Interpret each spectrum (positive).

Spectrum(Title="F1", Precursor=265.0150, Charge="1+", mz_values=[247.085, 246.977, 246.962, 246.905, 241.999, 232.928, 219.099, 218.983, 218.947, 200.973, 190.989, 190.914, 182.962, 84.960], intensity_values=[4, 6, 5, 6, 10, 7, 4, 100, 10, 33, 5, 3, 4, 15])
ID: Likely metal adduct ion. Confidence 0.66. RT 163 s.

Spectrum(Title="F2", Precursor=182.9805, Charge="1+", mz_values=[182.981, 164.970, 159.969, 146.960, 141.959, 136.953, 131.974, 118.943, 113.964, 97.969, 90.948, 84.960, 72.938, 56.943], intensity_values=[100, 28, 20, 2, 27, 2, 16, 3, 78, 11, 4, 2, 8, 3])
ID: Likely inorganic or metal-containing ion. Confidence 0.80. RT 163 s.

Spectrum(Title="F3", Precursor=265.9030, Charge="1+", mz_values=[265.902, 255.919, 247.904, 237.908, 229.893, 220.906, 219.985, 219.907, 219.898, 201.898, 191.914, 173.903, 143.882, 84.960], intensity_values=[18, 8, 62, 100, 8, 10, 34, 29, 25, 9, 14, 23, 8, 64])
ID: Likely inorganic or metal-containing ion. Confidence 0.80. RT 164 s.

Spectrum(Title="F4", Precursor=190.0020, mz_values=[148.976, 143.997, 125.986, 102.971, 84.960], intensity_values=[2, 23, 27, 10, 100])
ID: Likely inorganic or metal-containing ion. Confidence 0.80. RT 164 s.

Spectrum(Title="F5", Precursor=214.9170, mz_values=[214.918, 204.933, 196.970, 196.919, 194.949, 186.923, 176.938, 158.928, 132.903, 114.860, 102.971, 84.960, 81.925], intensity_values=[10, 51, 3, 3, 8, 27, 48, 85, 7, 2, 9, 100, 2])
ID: Likely inorganic or metal-containing ion. Confidence 0.80. RT 164 s.

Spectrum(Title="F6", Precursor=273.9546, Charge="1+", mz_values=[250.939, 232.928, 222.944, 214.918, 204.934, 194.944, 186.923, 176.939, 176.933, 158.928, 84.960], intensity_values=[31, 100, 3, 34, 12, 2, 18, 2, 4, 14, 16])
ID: Likely inorganic or metal-containing ion. Confidence 0.80. RT 165 s.

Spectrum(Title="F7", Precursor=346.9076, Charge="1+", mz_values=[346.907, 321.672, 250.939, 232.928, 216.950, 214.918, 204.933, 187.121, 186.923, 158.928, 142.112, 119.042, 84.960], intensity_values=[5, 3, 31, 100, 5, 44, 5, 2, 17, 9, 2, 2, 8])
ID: Likely inorganic or metal-containing ion. Confidence 0.80. RT 165 s.

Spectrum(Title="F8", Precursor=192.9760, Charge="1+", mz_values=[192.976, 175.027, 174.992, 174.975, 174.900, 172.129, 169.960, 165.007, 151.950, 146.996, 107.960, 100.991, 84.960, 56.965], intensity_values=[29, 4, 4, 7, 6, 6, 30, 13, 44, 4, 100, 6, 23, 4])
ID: Probably not a sample metabolite as such: calcium adduct ion, CaC3H4N3O3Na+. Confidence 0.76. RT 165 s.

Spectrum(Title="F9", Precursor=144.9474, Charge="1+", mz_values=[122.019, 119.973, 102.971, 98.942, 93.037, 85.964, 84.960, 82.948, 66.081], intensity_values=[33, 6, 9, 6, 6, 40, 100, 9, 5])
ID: Likely inorganic or metal-containing ion. Confidence 0.65. RT 165 s.

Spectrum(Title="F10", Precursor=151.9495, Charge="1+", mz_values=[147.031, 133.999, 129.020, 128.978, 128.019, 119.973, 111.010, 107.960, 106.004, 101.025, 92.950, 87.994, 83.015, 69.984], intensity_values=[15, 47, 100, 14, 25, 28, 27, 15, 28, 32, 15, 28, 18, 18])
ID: Precursor loses CO2 to 107.960. RT 165 s.

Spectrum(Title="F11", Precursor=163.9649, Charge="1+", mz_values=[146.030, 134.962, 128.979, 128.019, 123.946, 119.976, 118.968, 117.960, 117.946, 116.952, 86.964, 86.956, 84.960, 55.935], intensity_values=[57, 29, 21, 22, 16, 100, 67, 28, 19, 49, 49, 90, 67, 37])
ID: Likely inorganic or metal-containing ion. Confidence 0.80. RT 165 s.

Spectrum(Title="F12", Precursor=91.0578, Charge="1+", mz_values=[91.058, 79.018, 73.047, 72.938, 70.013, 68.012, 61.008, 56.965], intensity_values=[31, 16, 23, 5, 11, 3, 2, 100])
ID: Precursor loses H2O to 73.047. RT 165 s.

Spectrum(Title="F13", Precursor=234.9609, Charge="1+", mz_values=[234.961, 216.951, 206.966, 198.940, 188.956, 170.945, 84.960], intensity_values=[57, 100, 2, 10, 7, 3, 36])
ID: Likely inorganic or metal-containing ion. Confidence 0.80. RT 166 s.

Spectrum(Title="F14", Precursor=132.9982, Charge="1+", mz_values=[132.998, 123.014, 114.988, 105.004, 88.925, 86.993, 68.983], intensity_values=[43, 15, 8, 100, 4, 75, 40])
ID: Probably not a sample metabolite as such: magnesium adduct ion, MgC2H5O5+. Confidence 0.97. RT 166 s.

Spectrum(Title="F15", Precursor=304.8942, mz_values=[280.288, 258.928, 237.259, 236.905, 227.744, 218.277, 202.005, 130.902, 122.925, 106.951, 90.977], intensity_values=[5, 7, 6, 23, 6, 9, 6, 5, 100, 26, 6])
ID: Likely inorganic or metal-containing ion. Confidence 0.80. RT 167 s.

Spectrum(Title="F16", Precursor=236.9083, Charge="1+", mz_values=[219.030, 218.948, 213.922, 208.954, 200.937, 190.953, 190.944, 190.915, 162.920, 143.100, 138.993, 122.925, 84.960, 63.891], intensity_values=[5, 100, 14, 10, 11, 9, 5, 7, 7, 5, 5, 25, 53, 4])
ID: Likely inorganic or metal-containing ion. Confidence 0.80. RT 167 s.

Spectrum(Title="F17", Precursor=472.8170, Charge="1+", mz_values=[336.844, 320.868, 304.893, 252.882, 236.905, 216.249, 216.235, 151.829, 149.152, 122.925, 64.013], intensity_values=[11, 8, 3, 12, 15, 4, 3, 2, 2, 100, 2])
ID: Likely inorganic or metal-containing ion. Confidence 0.80. RT 168 s.

Spectrum(Title="F18", Precursor=117.1388, Charge="1+", mz_values=[108.019, 99.056, 94.052, 75.939, 74.942, 72.081, 58.029], intensity_values=[5, 22, 4, 4, 4, 100, 30], label=["", "", "", "", "", "C4H10N+ loss of C2H7N", ""])
ID: C6H17N2+; most likely C6H16N2 as [M+H]+. No structure assigned. Class: Organonitrogen compounds. Confidence 0.88. RT 168 s.
Structure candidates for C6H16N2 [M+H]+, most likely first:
0.49 Tetramethylethylenediamine, CN(C)CCN(C)C
0.13 N,N'-Diethylethylenediamine, CCNCCNCC
0.38 other

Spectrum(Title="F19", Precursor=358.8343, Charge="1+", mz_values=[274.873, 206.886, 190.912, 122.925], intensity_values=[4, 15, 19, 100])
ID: Likely inorganic or metal-containing ion. Confidence 0.80. RT 169 s.

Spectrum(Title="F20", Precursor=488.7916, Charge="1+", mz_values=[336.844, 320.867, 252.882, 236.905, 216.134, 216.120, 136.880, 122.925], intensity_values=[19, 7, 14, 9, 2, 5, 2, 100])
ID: Likely inorganic or metal-containing ion. Confidence 0.80. RT 169 s.

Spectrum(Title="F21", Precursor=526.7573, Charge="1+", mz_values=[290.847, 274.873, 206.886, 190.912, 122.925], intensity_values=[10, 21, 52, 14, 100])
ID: Likely inorganic or metal-containing ion. Confidence 0.80. RT 169 s.

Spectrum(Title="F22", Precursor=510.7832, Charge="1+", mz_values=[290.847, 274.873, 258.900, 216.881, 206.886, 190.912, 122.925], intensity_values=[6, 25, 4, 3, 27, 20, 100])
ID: Likely inorganic or metal-containing ion. Confidence 0.80. RT 170 s.

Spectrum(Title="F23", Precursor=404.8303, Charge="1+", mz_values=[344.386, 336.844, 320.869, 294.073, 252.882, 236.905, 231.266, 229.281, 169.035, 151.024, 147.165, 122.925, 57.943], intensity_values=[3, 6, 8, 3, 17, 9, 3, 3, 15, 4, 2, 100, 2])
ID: Likely inorganic or metal-containing ion. Confidence 0.80. RT 170 s.

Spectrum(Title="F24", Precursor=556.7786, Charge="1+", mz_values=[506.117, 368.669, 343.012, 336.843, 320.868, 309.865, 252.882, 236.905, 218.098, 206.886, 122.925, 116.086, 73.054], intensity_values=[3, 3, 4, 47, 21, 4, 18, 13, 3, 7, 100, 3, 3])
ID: Likely inorganic or metal-containing ion. Confidence 0.80. RT 170 s.

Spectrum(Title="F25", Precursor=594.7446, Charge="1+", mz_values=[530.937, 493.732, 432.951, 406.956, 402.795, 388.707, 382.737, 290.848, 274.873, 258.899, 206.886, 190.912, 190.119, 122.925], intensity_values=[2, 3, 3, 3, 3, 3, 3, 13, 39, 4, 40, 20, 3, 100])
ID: Likely inorganic or metal-containing ion. Confidence 0.80. RT 170 s.

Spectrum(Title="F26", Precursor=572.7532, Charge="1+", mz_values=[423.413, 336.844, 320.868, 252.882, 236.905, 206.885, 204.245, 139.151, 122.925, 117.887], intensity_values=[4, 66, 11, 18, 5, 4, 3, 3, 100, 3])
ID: Likely inorganic or metal-containing ion. Confidence 0.80. RT 170 s.

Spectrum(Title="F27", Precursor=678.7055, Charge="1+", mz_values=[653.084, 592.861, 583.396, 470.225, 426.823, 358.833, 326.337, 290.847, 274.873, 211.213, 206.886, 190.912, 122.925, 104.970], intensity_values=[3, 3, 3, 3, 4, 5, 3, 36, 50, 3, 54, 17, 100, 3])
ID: Likely inorganic or metal-containing ion. Confidence 0.80. RT 171 s.

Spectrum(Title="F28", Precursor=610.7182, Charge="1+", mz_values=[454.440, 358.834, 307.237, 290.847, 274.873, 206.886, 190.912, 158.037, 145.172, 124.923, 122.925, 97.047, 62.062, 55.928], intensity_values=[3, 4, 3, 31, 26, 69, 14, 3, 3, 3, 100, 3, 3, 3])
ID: Likely inorganic or metal-containing ion. Confidence 0.80. RT 171 s.

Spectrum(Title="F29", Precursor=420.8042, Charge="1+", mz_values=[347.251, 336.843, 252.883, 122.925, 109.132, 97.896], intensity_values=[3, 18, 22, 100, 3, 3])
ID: Likely inorganic or metal-containing ion. Confidence 0.80. RT 171 s.

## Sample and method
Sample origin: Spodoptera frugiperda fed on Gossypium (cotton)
Acquired on: Q Exactive
Preparation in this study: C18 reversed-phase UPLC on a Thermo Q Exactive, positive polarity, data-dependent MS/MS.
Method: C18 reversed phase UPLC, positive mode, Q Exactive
Material: larval faeces
Data set: Massive Cotton pos gutcontent faeces
